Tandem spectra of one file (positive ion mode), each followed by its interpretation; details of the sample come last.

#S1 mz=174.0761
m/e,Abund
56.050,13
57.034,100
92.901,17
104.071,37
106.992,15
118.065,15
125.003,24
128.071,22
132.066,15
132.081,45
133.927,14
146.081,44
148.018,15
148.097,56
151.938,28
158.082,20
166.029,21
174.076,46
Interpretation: Ion formula C7H12NO4+; adduct and structure open. Observed at 8.3 min.

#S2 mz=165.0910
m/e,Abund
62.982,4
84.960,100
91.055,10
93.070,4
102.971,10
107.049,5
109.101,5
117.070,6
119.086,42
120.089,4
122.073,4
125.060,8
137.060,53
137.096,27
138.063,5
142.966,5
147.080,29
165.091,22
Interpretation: Ion formula C10H13O2+; adduct and structure open. Observed at 8.8 min.
Ranked candidates for C10H12O2 [M+H]+: 3-methyl-6-propan-2-ylcyclohexa-3,5-diene-1,2-dione, CC1=CC=C(C(C)C)C(=O)C1=O, p=0.07 | Thymoquinone, CC1=CC(=O)C(C(C)C)=CC1=O, p=0.05 | 2-methyl-6-propan-2-ylcyclohexa-2,5-diene-1,4-dione, CC1=CC(=O)C=C(C(C)C)C1=O, p=0.05 | other, p=0.83
Fragment ions: 165.091 C10H13O2+ (precursor) | 147.080 C10H11O+ (loss of H2O) | 137.096 C9H13O+ (loss of CO) | 137.060 C8H9O2+ (loss of C2H4) | 125.060 C7H9O2+ (loss of C3H4) | 119.086 C9H11+ (loss of CH2O2) | 117.070 C9H9+ (loss of CH4O2) | 109.101 C8H13+ (loss of C2O2) | 107.049 C7H7O+ (loss of C3H6O) | 91.055 C7H7+ (loss of C3H6O2)

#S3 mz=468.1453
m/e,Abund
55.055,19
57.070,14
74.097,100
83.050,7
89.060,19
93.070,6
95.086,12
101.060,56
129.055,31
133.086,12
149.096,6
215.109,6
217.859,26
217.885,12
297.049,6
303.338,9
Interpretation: Low-mass fragments fit 129.055 C6H9O3+, 101.060 C5H9O2+, 95.086 C7H11+, 93.070 C7H9+, 89.060 C4H9O2+, 83.050 C5H7O+, 74.097 C4H12N+, 57.070 C4H9+, 55.055 C4H7+. Tentative formulas, best first: C16H26N3O13+ 0.40. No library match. Observed at 8.9 min.

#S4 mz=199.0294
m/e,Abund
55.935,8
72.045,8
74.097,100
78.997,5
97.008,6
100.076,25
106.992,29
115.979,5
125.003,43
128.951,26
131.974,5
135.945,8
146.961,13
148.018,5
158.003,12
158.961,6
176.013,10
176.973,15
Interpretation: Low-mass fragments fit 72.045 C3H6NO+. Formula: undetermined. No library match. Observed at 8.6 min.

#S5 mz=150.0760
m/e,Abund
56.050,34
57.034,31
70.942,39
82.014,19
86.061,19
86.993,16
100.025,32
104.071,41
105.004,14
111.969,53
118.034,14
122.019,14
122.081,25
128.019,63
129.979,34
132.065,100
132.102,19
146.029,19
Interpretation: Likely formula C5H11NO4 ([M+H]+, ion C5H12NO4+). Some main peaks are unassigned, so the spectrum may be mixed. Observed at 8.6 min.

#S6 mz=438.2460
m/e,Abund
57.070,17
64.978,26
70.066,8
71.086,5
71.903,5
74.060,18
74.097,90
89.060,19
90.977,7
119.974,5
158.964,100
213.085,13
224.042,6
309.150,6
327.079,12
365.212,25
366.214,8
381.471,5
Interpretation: Low-mass fragments fit 89.060 C4H9O2+, 74.097 C4H12N+, 74.060 C3H8NO+, 70.066 C4H8N+, 57.070 C4H9+. Formula: undetermined. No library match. Observed at 8.9 min.

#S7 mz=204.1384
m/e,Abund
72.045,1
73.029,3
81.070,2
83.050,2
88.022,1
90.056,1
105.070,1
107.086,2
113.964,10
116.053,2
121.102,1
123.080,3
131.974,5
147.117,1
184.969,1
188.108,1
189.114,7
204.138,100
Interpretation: Tentative composition C13H18NO+. A better scan would help confirm this. Observed at 8.9 min.

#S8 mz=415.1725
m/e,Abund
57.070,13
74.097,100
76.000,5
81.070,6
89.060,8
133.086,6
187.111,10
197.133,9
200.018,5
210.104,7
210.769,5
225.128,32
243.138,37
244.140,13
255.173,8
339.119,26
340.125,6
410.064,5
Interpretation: Tentative composition C21H28NaO7+. Another ion of the same compound would help confirm this. Observed at 8.4 min.

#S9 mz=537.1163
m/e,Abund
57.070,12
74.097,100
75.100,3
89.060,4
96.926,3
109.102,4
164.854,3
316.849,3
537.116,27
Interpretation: Low-mass fragments fit 74.097 C4H12N+, 57.070 C4H9+. Formula: undetermined. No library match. Observed at 8.8 min.

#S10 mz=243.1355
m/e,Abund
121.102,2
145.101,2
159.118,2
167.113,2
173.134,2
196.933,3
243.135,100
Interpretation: Tentative composition C14H20NaO2+. Another ion of the same compound would help confirm this. Observed at 8.8 min.
Fragment ions: 243.135 C14H20NaO2+ (precursor) | 173.134 C13H17+ (loss of CH3NaO2) | 159.118 C12H15+ (loss of C2H5NaO2) | 145.101 C11H13+ (loss of C3H7NaO2) | 121.102 C9H13+ (loss of C5H7NaO2)

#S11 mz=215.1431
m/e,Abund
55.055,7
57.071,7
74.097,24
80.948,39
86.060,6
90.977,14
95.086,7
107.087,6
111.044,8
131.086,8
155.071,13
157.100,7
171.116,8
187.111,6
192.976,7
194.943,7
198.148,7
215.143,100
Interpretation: Ion formula C15H19O+; adduct and structure open. A better scan would help confirm this. Observed at 8.9 min.

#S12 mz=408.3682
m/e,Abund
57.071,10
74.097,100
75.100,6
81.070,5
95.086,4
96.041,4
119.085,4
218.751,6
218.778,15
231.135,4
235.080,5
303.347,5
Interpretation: Low-mass fragments fit 81.070 C6H9+, 74.097 C4H12N+. Formula: undetermined. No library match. Observed at 8.6 min.

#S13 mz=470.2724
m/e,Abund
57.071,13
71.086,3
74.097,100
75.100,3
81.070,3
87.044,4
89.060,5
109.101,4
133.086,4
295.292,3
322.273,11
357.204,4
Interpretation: Low-mass fragments fit 89.060 C4H9O2+, 74.097 C4H12N+. Tentative formulas, best first: C22H41NNaO8+ 0.23. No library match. Observed at 8.7 min.

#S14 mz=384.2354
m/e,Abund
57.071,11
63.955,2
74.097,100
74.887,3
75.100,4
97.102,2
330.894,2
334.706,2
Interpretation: Low-mass fragments fit 74.097 C4H12N+. Tentative formulas, best first: C24H34NOS+ 0.20. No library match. Observed at 8.7 min.

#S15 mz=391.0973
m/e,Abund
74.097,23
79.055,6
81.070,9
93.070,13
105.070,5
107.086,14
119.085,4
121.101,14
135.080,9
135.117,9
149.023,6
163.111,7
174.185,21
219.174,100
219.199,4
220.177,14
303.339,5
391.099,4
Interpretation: Low-mass fragments fit 135.117 C10H15+, 121.101 C9H13+, 107.086 C8H11+, 93.070 C7H9+, 81.070 C6H9+, 79.055 C6H7+, 74.097 C4H12N+. Formula: undetermined. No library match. Observed at 8.8 min.

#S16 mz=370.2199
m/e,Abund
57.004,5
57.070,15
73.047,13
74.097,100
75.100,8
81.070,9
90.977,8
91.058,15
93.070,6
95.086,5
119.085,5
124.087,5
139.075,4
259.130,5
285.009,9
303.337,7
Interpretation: Low-mass fragments fit 95.086 C7H11+, 93.070 C7H9+, 81.070 C6H9+, 74.097 C4H12N+, 57.070 C4H9+. Tentative formulas, best first: C23H32NOS+ 0.20. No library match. Observed at 8.1 min.

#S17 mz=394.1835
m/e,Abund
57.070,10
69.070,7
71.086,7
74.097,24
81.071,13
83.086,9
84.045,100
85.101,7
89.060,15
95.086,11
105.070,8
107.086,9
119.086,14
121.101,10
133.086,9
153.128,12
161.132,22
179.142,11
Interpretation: Low-mass fragments fit 153.128 C10H17O+, 133.086 C6H13O3+, 119.086 C9H11+, 107.086 C8H11+, 105.070 C8H9+, 95.086 C7H11+, 89.060 C4H9O2+, 85.101 C6H13+, 84.045 C4H6NO+, 83.086 C6H11+, 81.071 C6H9+, 74.097 C4H12N+, 71.086 C5H11+, 69.070 C5H9+, 57.070 C4H9+. Tentative formulas, best first: C18H29NNaO7+ 0.18. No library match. Observed at 8.4 min.

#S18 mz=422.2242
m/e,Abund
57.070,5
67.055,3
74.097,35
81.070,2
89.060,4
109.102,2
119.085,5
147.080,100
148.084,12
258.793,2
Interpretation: Low-mass fragments fit 147.080 C10H11O+, 74.097 C4H12N+. Tentative formulas, best first: C26H33NO2P+ 0.21. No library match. Observed at 8.9 min.

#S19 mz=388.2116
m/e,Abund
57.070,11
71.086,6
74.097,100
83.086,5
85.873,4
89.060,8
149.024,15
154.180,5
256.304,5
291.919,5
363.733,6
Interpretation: Tentative composition C22H30NO5+. Observed at 8.3 min.
Fragment ions: 149.024 C8H5O3+ | 83.086 C6H11+ | 71.086 C5H11+ | 57.070 C4H9+

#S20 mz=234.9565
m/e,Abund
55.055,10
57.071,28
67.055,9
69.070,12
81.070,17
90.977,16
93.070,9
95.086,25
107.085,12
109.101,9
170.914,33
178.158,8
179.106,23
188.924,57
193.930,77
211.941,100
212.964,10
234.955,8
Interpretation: Probably not a sample metabolite as such: iron adduct ion, FeC5H8N2O3Cl+. Observed at 8.6 min.

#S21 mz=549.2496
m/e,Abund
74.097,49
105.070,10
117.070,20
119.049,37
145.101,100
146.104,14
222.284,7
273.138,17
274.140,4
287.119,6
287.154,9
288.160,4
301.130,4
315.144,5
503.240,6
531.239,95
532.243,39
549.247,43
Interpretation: Low-mass fragments fit 145.101 C11H13+, 119.049 C8H7O+, 117.070 C9H9+, 105.070 C8H9+, 74.097 C4H12N+. Formula: undetermined. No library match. Observed at 8.7 min.

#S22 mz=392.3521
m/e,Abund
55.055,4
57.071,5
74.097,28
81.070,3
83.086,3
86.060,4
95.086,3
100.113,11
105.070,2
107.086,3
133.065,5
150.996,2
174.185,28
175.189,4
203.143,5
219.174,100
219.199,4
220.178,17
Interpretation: Tentative composition C25H46NO2+. Observed at 8.8 min.
Fragment ions: 219.174 C15H23O+ (loss of C10H23NO) | 203.143 C14H19O+ (loss of C11H27NO) | 174.185 C10H24NO+ | 133.065 C9H9O+ | 100.113 C6H14N+ | 74.097 C4H12N+ | 57.071 C4H9+

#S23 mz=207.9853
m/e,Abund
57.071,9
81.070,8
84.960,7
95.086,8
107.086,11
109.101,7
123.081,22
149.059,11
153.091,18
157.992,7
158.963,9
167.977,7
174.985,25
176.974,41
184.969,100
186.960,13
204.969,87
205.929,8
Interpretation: Formula: undetermined. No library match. Observed at 8.3 min.

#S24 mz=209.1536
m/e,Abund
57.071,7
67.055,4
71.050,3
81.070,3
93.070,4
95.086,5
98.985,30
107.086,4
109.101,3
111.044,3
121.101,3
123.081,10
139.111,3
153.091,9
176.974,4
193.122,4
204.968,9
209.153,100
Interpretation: Tentative composition C13H21O2+. Observed at 8.9 min.
Fragment ions: 209.153 C13H21O2+ (precursor) | 153.091 C9H13O2+ (loss of C4H8) | 139.111 C9H15O+ (loss of C4H6O) | 123.081 C8H11O+ (loss of C5H10O) | 121.101 C9H13+ (loss of C4H8O2) | 111.044 C6H7O2+ (loss of C7H14) | 109.101 C8H13+ (loss of C5H8O2) | 107.086 C8H11+ (loss of C5H10O2) | 95.086 C7H11+ (loss of C6H10O2) | 93.070 C7H9+ (loss of C6H12O2) | 81.070 C6H9+ (loss of C7H12O2) | 71.050 C4H7O+ (loss of C9H14O) | 67.055 C5H7+ (loss of C8H14O2) | 57.071 C4H9+ (loss of C9H12O2)

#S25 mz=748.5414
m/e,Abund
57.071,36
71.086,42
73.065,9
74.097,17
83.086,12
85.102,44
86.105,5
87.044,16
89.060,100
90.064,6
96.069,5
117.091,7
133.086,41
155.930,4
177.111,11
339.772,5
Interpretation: Tentatively CCCCCCCCCCOCCOCCOCCOCCOCCOCCOCCOCCOCCOCCOCCOCCOCCO or a related isomer (C36H74O14, [M+NH4]+). Likely class: Organooxygen compounds. Observed at 8.4 min.
Ranked candidates for C36H74O14 [M+NH4]+: CCCCCCCCCCOCCOCCOCCOCCOCCOCCOCCOCCOCCOCCOCCOCCOCCO, p=0.59 | other, p=0.41
Fragment ions: 133.086 C6H13O3+ | 117.091 C6H13O2+ | 89.060 C4H9O2+ | 87.044 C4H7O2+ | 85.102 C6H13+ | 83.086 C6H11+ | 73.065 C4H9O+ | 71.086 C5H11+ | 57.071 C4H9+

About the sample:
Source given for the study: environmental samples
MS platform: Q Exactive HF
Preparation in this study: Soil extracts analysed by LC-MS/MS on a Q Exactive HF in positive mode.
Run details: setting: forest; material: forest soil; method: positive mode LC-MS/MS, Q Exactive HF
Title: Tuebingen Forest Soil Meta-Metabolome
